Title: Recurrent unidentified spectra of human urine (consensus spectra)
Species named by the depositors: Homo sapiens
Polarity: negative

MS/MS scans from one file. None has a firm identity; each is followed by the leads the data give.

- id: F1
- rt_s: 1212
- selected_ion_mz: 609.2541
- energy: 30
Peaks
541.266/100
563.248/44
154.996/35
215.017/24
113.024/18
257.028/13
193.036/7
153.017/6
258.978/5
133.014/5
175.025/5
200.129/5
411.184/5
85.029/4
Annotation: Precursor loses CH2O2 to 563.248. By mass alone: 113.024 C5H5O3-. Often a marker: 113.024 (hexuronic acid or hexose fragment); isomers are possible.

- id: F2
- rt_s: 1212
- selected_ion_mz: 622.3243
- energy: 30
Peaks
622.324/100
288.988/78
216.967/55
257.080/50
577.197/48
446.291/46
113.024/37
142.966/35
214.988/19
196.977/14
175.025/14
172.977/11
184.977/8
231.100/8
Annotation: Precursor loses C6H8O6 to 446.291. By mass alone: 113.024 C5H5O3-. Often a marker: 113.024 (hexuronic acid or hexose fragment); isomers are possible.

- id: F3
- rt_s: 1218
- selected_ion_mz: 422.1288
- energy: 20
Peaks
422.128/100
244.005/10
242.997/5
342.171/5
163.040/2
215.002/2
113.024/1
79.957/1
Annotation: Precursor loses SO3 to 342.171. Ranked ion formulas (unconfirmed): C20H24NO7S- 0.68. Top candidate: [M-H]- of C20H25NO7S. Under C20H24NO7S-: fragment formulas: 342.171 C20H24NO4-, 242.997 C9H7O6S-, 215.002 C8H7O5S-, 163.040 C9H7O3-, 113.024 C5H5O3-.

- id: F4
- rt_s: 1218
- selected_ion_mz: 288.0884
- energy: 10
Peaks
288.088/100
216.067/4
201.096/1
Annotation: Ion C15H14NO5-, likely [M-H]- of C15H15NO5; structure open. Estimated probability 0.72.
Chance of each structure for C15H15NO5 [M-H]-: O=C(O)CCNC(=O)C=CC=Cc1ccc2c(c1)OCO2 (in silico): 0.17; something else: 0.83
Peaks: 216.067 C12H10NO3- (C3H4O2 lost); 288.088 precursor

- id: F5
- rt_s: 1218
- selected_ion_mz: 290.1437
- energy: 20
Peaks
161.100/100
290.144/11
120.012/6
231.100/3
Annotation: Precursor loses C5H7NO3 to 161.100. Ranked ion formulas (unconfirmed): C13H24NO4S- 0.69. Top candidate: [M-H]- of C13H25NO4S. Under C13H24NO4S-: assigned ions: 161.100 C8H17OS-, 120.012 C3H6NO2S-.

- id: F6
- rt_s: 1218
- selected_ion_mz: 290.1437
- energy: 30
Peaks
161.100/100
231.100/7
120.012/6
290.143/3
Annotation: Precursor loses C5H7NO3 to 161.100. Ranked ion formulas (unconfirmed): C13H24NO4S- 0.66. Top candidate: [M-H]- of C13H25NO4S. Under C13H24NO4S-: assigned ions: 161.100 C8H17OS-, 120.012 C3H6NO2S-.

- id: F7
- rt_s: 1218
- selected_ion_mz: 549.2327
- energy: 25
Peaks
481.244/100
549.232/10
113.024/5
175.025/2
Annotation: Ranked ion formulas (unconfirmed): C28H37O11- 0.24.

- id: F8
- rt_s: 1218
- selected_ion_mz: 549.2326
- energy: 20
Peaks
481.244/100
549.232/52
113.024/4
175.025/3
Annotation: Ranked ion formulas (unconfirmed): C28H37O11- 0.12.

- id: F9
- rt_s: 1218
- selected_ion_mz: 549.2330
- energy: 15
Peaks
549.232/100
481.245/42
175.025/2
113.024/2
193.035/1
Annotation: Ranked ion formulas (unconfirmed): C21H42O14P- 0.37; C28H37O11- 0.37.

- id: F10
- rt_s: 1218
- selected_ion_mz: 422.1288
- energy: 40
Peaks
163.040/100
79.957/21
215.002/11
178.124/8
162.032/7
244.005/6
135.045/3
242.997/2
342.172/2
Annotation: Ranked ion formulas (unconfirmed): C20H24NO7S- 0.67. Top candidate: [M-H]- of C20H25NO7S. Under C20H24NO7S-: peaks explained: 215.002 C8H7O5S-, 178.124 C11H16NO-, 163.040 C9H7O3-.

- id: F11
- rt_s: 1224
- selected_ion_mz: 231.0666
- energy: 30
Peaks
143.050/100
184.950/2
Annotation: Ion formula probably C13H11O4-. Estimated probability 0.53.
Chance of each structure for C13H12O4 [M-H]-: 2-hydroxy-3-naphthalen-1-yloxypropanoic acid, O=C(O)C(O)COc1cccc2ccccc12: 0.16; something else: 0.84
Peaks: 143.050 C10H7O- (C3H4O3 lost)

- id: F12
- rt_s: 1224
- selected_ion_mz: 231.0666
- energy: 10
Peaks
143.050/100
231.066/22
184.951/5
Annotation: Ion C13H11O4-, likely [M-H]- of C13H12O4; structure open. Estimated probability 0.89.
Peaks: 143.050 C10H7O- (C3H4O3 lost); 231.066 precursor

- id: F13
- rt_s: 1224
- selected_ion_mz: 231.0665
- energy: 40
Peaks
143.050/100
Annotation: Ion formula probably C13H11O4-. Estimated probability 0.53.
Chance of each structure for C13H12O4 [M-H]-: 2-hydroxy-3-naphthalen-1-yloxypropanoic acid, O=C(O)C(O)COc1cccc2ccccc12: 0.16; something else: 0.84
Peaks: 143.050 C10H7O- (C3H4O3 lost)

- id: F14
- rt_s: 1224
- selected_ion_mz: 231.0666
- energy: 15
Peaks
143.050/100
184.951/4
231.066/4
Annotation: Ion C13H11O4-, likely [M-H]- of C13H12O4; structure open. Estimated probability 0.89.
Peaks: 143.050 C10H7O- (C3H4O3 lost); 231.066 precursor

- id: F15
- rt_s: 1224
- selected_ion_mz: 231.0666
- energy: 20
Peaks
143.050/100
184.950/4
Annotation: Ion C13H11O4-, likely [M-H]- of C13H12O4; structure open. Estimated probability 0.89.
Peaks: 143.050 C10H7O- (C3H4O3 lost)
